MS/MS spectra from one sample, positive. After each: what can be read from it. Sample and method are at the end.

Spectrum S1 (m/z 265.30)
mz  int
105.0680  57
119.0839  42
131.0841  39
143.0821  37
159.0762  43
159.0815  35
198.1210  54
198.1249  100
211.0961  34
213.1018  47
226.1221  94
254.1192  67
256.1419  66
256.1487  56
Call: No formula scored well. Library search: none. RT = 13.6 min

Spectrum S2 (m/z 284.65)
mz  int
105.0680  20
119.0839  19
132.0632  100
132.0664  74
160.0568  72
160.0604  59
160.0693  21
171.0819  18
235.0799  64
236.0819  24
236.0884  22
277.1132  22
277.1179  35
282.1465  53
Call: No formula scored well. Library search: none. RT = 13.6 min

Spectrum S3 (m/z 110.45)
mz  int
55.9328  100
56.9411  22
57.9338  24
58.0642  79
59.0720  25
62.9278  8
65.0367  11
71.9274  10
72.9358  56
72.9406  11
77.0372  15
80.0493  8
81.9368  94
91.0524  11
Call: No formula scored well. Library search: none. RT = 13.6 min

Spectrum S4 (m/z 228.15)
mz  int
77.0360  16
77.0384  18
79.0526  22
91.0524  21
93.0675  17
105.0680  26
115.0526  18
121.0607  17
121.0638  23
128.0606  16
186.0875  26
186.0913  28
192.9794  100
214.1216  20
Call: Low-mass fragments fit 77.0384 C6H5+. No formula scored well. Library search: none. RT = 13.6 min

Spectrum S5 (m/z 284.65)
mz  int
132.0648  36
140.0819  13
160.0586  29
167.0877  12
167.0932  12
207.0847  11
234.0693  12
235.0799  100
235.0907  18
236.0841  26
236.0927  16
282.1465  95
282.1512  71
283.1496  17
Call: No formula scored well. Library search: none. RT = 13.6 min

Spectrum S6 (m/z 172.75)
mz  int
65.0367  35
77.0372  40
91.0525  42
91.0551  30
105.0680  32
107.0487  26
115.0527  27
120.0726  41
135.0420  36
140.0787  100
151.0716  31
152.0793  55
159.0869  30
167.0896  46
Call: No formula scored well. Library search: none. RT = 13.6 min

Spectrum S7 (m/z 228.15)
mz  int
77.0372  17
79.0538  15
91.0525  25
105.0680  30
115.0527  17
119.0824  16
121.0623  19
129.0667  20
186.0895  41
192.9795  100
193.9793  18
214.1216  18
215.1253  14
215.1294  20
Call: Low-mass fragments fit 79.0538 C6H7+. No formula scored well. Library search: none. RT = 13.6 min

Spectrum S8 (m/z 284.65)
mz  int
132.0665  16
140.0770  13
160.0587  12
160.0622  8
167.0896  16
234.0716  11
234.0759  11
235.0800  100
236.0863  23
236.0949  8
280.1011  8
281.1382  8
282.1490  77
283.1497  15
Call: No formula scored well. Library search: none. RT = 13.6 min

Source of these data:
Species named by the depositors: Water
This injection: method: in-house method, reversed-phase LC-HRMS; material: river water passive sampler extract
